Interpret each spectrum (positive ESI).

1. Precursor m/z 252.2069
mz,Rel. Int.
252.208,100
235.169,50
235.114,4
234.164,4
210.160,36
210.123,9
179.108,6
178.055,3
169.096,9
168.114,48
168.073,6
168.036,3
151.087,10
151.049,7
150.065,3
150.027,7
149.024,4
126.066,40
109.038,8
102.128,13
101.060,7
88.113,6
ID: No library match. Ranked ion formulas (unconfirmed): C14H26N3O+, score 0.41. Neutral losses: C3H6 to 210.160. Low-mass fragments fit 102.128 C6H16N+, 88.113 C5H14N+. It comes off at 18.2 min.

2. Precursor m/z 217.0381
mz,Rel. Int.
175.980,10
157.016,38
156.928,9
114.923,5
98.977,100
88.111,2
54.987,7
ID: Reads as inorganic or metal-containing ion. Confidence 0.80. It comes off at 18.1 min.

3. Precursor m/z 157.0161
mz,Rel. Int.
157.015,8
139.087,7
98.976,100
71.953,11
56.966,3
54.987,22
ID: Reads as inorganic or metal-containing ion. Confidence 0.80. It comes off at 18.3 min.

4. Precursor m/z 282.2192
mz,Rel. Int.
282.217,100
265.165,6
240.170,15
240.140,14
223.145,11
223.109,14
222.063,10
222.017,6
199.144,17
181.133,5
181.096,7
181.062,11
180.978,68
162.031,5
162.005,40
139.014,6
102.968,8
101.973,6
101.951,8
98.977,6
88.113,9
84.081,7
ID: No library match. Formula: undetermined. Neutral losses: C3H9N to 223.145. Low-mass fragments fit 88.113 C5H14N+, 84.081 C5H10N+. It comes off at 19.5 min.

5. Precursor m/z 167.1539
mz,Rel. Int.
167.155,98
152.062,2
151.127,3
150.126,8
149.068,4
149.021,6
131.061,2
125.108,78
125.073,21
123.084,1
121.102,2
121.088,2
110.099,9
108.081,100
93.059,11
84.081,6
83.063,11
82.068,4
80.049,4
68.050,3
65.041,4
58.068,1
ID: Best ion formula, uncertain: C10H19N2+. A better scan would help confirm this. Confidence 0.89. It comes off at 18.0 min.
Annotated peaks: 84.081 C5H10N+ loss of C5H9N; 93.059 C6H7N+•; 108.081 C7H10N+ loss of C3H9N; 125.108 C7H13N2+ loss of C3H6; 167.155 precursor

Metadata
This injection: run type: pooled QC; method: reversed-phase LC-MS, positive mode, QTOF
Project: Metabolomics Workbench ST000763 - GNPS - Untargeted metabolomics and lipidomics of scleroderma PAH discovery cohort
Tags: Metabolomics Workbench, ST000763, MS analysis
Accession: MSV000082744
